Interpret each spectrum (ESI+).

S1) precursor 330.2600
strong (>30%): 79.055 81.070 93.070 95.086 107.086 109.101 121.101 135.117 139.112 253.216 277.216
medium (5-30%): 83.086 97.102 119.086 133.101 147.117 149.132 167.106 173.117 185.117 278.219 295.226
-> Small ions: 119.086 C9H11+, 109.101 C8H13+, 107.086 C8H11+, 97.102 C7H13+, 95.086 C7H11+, 93.070 C7H9+, 83.086 C6H11+, 81.070 C6H9+, 79.055 C6H7+. No formula scored well. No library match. RT = 286 s

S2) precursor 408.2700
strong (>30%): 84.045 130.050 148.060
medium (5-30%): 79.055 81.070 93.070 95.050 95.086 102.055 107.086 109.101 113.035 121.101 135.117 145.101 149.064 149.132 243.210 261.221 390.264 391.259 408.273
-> Small ions: 149.132 C11H17+, 145.101 C11H13+, 135.117 C10H15+, 130.050 C5H8NO3+, 113.035 C4H5N2O2+, 109.101 C8H13+, 107.086 C8H11+, 102.055 C4H8NO2+, 95.086 C7H11+, 95.050 C6H7O+, 93.070 C7H9+, 84.045 C4H6NO+, 81.070 C6H9+, 79.055 C6H7+. Commonly read as 84.045 (glutamate or glutamine fragment), though other structures fit. No formula scored well. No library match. RT = 287 s

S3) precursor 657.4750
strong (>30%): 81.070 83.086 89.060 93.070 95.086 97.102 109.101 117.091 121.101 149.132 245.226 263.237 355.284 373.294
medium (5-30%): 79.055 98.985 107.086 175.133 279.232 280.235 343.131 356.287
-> Small ions: 149.132 C11H17+, 117.091 C6H13O2+, 109.101 C8H13+, 107.086 C8H11+, 97.102 C7H13+, 95.086 C7H11+, 93.070 C7H9+, 89.060 C4H9O2+, 83.086 C6H11+, 81.070 C6H9+, 79.055 C6H7+. Commonly read as 89.060 (polyethylene glycol unit), though other structures fit. No formula scored well. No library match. RT = 288 s

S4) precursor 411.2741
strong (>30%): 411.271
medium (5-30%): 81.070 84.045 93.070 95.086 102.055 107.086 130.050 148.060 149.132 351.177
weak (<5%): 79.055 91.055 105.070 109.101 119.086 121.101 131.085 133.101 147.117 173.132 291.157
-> Small ions: 173.132 C13H17+, 149.132 C11H17+, 147.117 C11H15+, 133.101 C10H13+, 131.085 C10H11+, 130.050 C5H8NO3+, 119.086 C9H11+, 109.101 C8H13+, 107.086 C8H11+, 105.070 C8H9+, 102.055 C4H8NO2+, 95.086 C7H11+, 93.070 C7H9+, 91.055 C7H7+, 84.045 C4H6NO+, 81.070 C6H9+, 79.055 C6H7+. Commonly read as 84.045 (glutamate or glutamine fragment), though other structures fit. No formula scored well. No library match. RT = 291 s

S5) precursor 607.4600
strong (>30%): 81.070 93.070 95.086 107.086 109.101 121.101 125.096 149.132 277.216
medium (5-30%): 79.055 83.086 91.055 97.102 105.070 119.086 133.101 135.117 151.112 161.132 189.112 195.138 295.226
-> Small ions: 161.132 C12H17+, 149.132 C11H17+, 135.117 C10H15+, 133.101 C10H13+, 125.096 C8H13O+, 119.086 C9H11+, 109.101 C8H13+, 107.086 C8H11+, 105.070 C8H9+, 97.102 C7H13+, 95.086 C7H11+, 93.070 C7H9+, 91.055 C7H7+, 83.086 C6H11+, 81.070 C6H9+, 79.055 C6H7+. Commonly read as 91.055 (benzyl or tropylium), though other structures fit. No formula scored well. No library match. RT = 294 s

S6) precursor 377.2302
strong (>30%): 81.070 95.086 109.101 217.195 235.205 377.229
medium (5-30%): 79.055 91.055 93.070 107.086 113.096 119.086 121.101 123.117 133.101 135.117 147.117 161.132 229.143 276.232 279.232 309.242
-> Small ions: 161.132 C12H17+, 147.117 C11H15+, 135.117 C10H15+, 133.101 C10H13+, 123.117 C9H15+, 119.086 C9H11+, 113.096 C7H13O+, 109.101 C8H13+, 107.086 C8H11+, 95.086 C7H11+, 93.070 C7H9+, 91.055 C7H7+, 81.070 C6H9+, 79.055 C6H7+. Commonly read as 91.055 (benzyl or tropylium), though other structures fit. No formula scored well. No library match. RT = 295 s

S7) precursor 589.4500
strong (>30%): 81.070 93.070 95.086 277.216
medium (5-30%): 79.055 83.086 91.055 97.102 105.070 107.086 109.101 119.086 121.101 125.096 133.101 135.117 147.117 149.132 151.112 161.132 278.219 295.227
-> Small ions: 161.132 C12H17+, 149.132 C11H17+, 147.117 C11H15+, 135.117 C10H15+, 133.101 C10H13+, 125.096 C8H13O+, 119.086 C9H11+, 109.101 C8H13+, 107.086 C8H11+, 105.070 C8H9+, 97.102 C7H13+, 95.086 C7H11+, 93.070 C7H9+, 91.055 C7H7+, 83.086 C6H11+, 81.070 C6H9+, 79.055 C6H7+. Commonly read as 91.055 (benzyl or tropylium), though other structures fit. No formula scored well. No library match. RT = 296 s

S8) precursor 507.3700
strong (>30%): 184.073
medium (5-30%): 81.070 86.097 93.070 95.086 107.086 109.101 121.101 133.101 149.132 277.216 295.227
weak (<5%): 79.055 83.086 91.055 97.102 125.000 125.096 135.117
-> Small ions: 149.132 C11H17+, 133.101 C10H13+, 109.101 C8H13+, 107.086 C8H11+, 95.086 C7H11+, 93.070 C7H9+, 86.097 C5H12N+, 81.070 C6H9+. No formula scored well. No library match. RT = 296 s

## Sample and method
Sample origin: Homo sapiens
MS platform: Q Exactive
Preparation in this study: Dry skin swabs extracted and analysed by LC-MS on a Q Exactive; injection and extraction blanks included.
Clinical group: post rupture
Time: 18 days since placement
Material: skin swab, left hip (dry swab)
Project: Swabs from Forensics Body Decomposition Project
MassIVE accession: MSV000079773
